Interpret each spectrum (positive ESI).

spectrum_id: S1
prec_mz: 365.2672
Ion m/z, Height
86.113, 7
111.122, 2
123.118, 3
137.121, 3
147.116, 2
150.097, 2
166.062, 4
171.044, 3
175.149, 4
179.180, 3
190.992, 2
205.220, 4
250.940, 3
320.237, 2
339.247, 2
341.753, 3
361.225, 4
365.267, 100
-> Tentative composition C20H38NaO4+. This ion alone may not settle the call. RT 6.3 min.

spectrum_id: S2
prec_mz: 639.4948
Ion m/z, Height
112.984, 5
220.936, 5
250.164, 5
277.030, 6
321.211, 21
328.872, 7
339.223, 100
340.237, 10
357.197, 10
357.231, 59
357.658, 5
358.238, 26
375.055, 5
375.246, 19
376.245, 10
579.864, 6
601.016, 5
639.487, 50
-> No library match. Tentative formulas, best first: C36H67N2O7+ 0.19. RT 6.4 min.

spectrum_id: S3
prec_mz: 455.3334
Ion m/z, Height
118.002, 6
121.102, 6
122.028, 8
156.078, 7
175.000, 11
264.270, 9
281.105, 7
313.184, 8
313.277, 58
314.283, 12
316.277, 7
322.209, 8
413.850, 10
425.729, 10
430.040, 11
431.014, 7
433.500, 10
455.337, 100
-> Tentative composition C24H48NaO6+. A better scan would help confirm this. RT 6.4 min.

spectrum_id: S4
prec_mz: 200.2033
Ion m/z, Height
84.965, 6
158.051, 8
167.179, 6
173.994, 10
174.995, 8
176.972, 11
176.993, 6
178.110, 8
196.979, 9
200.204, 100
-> Tentative composition C12H26NO+. A better scan would help confirm this. RT 6.4 min.

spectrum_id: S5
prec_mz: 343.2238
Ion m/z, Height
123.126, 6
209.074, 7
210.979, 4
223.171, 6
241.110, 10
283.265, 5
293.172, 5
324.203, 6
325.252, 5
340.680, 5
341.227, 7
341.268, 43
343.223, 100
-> Tentative composition C20H32NaO3+. A better scan would help confirm this. RT 6.5 min.

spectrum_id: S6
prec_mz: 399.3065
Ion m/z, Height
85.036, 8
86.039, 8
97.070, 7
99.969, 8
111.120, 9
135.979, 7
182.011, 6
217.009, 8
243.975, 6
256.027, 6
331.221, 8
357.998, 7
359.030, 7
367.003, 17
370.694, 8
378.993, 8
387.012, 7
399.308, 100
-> Tentative composition C21H44NaO5+. This ion alone may not settle the call. RT 6.6 min.

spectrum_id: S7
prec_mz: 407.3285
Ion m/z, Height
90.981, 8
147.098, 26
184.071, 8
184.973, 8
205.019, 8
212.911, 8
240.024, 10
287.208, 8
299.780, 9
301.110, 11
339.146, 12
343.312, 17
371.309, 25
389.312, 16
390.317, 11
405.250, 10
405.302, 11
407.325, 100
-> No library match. Formula: undetermined. Losses from the precursor: 2 H2O to 371.309, CH2O2 + H2O to 343.312. RT 6.9 min.

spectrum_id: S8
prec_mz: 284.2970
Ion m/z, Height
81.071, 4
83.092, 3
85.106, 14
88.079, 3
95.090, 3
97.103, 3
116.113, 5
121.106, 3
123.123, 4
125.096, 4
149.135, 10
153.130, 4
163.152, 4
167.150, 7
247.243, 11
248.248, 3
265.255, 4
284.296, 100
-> Tentative composition C18H38NO+. RT 7.6 min.

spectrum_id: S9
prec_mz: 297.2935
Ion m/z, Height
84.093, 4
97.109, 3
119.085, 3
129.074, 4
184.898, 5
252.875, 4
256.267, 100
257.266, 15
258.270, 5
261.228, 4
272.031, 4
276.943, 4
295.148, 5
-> Tentative composition C18H37N2O+. A better scan would help confirm this. Much of the strong signal is not assigned to this ion. RT 7.8 min.

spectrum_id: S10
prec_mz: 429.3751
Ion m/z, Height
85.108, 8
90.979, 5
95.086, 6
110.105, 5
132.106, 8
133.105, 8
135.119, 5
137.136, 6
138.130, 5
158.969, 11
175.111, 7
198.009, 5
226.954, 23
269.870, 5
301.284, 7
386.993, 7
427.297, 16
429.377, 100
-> Tentative composition C29H49O2+. A better scan would help confirm this. RT 8.4 min.

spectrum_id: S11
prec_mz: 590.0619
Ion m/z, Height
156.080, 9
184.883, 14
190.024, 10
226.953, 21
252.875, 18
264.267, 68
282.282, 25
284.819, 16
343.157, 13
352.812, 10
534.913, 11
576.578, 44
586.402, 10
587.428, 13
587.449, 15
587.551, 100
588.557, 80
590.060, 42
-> Likely inorganic or metal-containing ion. A better scan would help confirm this. RT 8.8 min.

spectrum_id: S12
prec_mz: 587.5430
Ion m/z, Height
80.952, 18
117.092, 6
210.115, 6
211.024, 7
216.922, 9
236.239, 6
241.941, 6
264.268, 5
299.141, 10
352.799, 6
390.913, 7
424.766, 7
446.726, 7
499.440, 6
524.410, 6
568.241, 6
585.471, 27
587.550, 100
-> Tentative composition C36H72N2NaO2+. This ion alone may not settle the call. RT 8.8 min.

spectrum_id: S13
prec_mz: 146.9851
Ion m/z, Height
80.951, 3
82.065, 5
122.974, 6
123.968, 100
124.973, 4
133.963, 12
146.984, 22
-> Likely inorganic or metal-containing ion. A better scan would help confirm this. RT 9.3 min.

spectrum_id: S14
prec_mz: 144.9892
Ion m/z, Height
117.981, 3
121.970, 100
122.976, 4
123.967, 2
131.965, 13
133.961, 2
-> Likely inorganic or metal-containing ion. RT 9.4 min.

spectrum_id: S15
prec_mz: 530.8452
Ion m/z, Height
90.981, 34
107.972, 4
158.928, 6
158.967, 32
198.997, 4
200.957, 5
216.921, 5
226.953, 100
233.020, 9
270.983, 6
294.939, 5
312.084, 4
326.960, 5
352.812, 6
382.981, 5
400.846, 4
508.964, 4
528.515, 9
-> Likely inorganic or metal-containing ion. RT 9.6 min.

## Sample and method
Organism or sample type: Homo sapiens
MS platform: impact
Preparation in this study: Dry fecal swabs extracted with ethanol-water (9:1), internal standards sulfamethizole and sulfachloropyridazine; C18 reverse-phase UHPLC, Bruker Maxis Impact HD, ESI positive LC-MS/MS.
This injection: extract: ethanol-water (9:1); material: feces; time: day 6; method: C18 reverse phase, ESI positive, Maxis Impact HD; clinical group: healthy
Data set: Malawi Legume Study
Keywords: Stool, metabolomics
Accession: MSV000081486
